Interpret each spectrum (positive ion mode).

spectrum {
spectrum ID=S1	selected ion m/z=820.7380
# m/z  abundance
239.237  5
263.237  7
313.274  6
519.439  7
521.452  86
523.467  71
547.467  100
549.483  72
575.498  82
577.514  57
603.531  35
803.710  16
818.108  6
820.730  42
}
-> Composition C51H98NO6+; not identified further. A better scan would help confirm this. tR 10.2 min.

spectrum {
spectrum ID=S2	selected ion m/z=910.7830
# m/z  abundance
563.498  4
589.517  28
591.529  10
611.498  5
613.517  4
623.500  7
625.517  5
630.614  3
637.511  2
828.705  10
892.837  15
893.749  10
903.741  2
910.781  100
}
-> Composition C58H104NO6+; not identified further. tR 10.4 min.

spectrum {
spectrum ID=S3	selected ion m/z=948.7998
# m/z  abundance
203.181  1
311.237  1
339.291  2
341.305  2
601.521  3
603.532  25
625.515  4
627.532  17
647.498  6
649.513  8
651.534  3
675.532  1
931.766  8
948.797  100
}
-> Composition C61H106NO6+; not identified further. tR 10.4 min.

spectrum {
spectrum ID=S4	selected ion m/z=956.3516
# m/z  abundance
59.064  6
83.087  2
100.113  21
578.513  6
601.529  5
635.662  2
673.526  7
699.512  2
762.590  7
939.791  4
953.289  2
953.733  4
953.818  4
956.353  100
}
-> Small ions: 100.113 C6H14N+, 83.087 C6H11+. tR 10.5 min.

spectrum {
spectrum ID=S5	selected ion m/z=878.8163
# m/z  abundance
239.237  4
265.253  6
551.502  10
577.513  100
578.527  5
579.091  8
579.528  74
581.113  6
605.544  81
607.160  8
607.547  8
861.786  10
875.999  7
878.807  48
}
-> Composition C55H108NO6+; not identified further. A better scan would help confirm this. tR 10.8 min.

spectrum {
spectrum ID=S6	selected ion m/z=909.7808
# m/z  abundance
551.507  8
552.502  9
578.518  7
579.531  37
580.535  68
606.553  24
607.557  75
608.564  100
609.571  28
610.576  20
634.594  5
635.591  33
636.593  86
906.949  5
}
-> Tentative composition C57H106NaO6+. Another ion of the same compound would help confirm this. tR 11.1 min.

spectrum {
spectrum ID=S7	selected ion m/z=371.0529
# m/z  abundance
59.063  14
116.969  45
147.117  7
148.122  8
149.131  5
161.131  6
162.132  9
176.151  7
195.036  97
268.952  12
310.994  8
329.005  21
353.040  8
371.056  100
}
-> Likely metal adduct ion. tR 11.2 min.

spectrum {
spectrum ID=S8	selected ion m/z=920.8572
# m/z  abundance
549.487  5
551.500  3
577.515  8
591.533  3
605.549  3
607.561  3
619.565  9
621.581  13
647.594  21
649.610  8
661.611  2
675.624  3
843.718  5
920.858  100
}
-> Tentative composition C58H112NO6+. The selected precursor is its M+2 isotope peak. tR 11.3 min.

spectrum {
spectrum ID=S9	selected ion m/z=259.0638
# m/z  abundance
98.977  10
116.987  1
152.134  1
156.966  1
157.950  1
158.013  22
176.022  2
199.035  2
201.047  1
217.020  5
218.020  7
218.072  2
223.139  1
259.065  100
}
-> Reads as iron adduct ion (FeC13H17NO+). tR 11.3 min.

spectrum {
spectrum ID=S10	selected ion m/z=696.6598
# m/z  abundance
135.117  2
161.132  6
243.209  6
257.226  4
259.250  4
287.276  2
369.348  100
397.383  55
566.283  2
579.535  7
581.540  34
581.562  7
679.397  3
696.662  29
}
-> Composition C47H86NO2+; not identified further. A better scan would help confirm this. tR 11.3 min.

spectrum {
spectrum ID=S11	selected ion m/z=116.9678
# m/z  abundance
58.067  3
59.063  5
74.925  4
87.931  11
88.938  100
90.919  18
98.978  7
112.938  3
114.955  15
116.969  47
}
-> Likely inorganic or metal-containing ion. tR 11.4 min.

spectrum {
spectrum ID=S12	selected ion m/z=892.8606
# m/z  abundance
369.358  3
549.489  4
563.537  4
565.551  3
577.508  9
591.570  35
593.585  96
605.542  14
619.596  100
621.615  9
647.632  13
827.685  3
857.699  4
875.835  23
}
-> Composition C57H114NO5+; not identified further. Likely class: Glycerolipids. tR 11.5 min.
Assigned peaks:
591.570 = C39H75O3+
593.585 = C39H77O3+
621.615 = C41H81O3+
647.632 = C43H83O3+

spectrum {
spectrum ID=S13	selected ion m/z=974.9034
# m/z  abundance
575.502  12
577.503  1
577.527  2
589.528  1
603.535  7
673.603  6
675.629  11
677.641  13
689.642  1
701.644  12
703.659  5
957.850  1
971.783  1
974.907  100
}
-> Composition C62H120NO6+; not identified further. Likely class: Glycerolipids. tR 11.6 min.
Assigned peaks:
575.502 = C37H67O4+
603.535 = C39H71O4+
673.603 = C43H79NO4+•
675.629 = C44H83O4+
689.642 = C45H85O4+
701.644 = C46H85O4+
703.659 = C46H87O4+
974.907 = C62H120NO6+ precursor

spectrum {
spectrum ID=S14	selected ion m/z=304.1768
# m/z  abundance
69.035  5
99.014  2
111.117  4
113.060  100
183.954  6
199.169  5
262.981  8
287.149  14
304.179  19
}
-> Tentative composition C14H26NO6+. The call may need more than this one scan. tR 11.7 min.
Assigned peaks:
111.117 = C8H15+
113.060 = C6H9O2+
199.169 = C12H23O2+
287.149 = C14H23O6+
304.179 = C14H26NO6+ precursor
Ranked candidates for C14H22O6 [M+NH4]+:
C=C(C)C(=O)OCCOCCOCCOC(=O)C(=C)C 0.42
something else 0.58

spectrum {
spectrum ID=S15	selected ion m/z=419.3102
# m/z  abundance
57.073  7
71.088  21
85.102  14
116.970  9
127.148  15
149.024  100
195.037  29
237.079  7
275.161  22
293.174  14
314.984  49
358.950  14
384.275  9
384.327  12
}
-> Small ions: 127.148 C9H19+, 85.102 C6H13+. tR 11.7 min.

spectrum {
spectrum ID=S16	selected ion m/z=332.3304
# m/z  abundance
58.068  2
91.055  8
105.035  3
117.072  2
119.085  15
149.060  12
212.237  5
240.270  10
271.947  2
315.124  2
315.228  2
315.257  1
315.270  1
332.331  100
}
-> Tentative composition C23H42N+. tR 11.8 min.
Assigned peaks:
91.055 = C7H7+
119.085 = C9H11+
212.237 = C14H30N+
240.270 = C16H34N+
332.331 = C23H42N+ precursor

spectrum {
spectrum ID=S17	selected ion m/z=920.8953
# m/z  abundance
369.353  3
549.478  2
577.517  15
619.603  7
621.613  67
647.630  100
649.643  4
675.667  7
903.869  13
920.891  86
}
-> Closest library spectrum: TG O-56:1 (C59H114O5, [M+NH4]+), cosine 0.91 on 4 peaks; too weak to name it. tR 11.8 min.

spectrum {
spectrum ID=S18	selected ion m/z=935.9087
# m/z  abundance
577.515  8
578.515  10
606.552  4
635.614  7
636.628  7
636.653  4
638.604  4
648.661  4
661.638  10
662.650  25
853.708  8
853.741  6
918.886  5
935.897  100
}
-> Tentative composition C59H119N2O5+. Another ion of the same compound would help confirm this. tR 11.9 min.
Assigned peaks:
635.614 = C40H79N2O3+
636.628 = C41H82NO3+
662.650 = C43H84NO3+
918.886 = C59H116NO5+

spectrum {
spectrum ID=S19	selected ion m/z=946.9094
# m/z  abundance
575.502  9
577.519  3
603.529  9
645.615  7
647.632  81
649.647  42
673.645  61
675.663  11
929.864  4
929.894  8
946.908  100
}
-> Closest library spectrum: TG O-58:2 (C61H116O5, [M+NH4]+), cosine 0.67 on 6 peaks; too weak to name it. tR 11.9 min.

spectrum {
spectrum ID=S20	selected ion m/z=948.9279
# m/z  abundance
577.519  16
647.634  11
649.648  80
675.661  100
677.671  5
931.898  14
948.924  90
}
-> Not annotated. tR 12.2 min.

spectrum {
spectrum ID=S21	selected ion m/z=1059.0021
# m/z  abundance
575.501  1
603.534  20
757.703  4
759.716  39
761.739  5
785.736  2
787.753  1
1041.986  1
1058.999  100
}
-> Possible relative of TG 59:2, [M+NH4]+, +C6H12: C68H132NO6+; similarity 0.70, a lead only. tR 12.6 min.

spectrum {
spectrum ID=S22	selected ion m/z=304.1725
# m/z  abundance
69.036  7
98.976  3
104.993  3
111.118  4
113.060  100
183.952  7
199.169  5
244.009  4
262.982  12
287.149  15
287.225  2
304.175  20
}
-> Losses from the precursor: NH3 to 287.149. Ranked ion formulas (unconfirmed): C14H26NO6+ (score 0.48, explains 43%). tR 13.8 min.

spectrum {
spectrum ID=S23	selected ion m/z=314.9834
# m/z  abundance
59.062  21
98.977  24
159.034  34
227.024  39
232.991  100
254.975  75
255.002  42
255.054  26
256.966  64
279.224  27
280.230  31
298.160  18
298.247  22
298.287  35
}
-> Likely metal adduct ion. tR 14.1 min.

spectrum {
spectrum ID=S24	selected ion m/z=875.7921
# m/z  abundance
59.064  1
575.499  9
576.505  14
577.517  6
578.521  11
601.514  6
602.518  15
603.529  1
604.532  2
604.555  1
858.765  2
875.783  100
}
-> Tentative composition C55H104NO6+. The selected precursor is its M+1 isotope peak. tR 14.2 min.

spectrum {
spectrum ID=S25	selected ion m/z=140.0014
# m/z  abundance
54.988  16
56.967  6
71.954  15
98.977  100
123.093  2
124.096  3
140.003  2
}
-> Likely inorganic or metal-containing ion. tR 14.5 min.

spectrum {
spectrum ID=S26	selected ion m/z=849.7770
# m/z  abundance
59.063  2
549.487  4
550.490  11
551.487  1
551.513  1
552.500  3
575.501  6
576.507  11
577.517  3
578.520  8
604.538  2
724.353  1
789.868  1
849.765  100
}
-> Tentative composition C53H102NO6+. The selected precursor is its M+1 isotope peak. tR 14.5 min.

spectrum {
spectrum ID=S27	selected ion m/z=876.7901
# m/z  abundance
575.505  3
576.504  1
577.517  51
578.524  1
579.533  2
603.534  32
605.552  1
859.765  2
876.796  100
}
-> Tentative composition C55H104NO6+. tR 14.6 min.

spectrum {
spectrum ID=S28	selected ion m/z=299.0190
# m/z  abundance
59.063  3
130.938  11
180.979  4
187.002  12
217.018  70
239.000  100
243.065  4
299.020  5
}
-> Losses from the precursor: C2H4O2 to 239.000. Ranked ion formulas (unconfirmed): C10H12NaO7S+ (score 0.43, explains 68%). tR 15.6 min.

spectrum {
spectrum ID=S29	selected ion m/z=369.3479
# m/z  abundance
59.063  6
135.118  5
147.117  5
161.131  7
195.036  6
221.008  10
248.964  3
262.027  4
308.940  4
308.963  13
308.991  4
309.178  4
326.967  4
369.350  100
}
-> Small ions: 147.117 C11H15+, 135.118 C10H15+. tR 15.9 min.

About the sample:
Organism or sample type: Homo sapiens
Method: QTOF positive mode
Clinical group: treatment-resistant depression
Material: blood plasma
Treatment: electroconvulsive therapy
Time: about 3 weeks, before tenth ECT
Project: Metabolomics Workbench ST000775 - GNPS - Michigan Biomarkers for Refractory Depression (Bluebird) metabolomics pilot study
MassIVE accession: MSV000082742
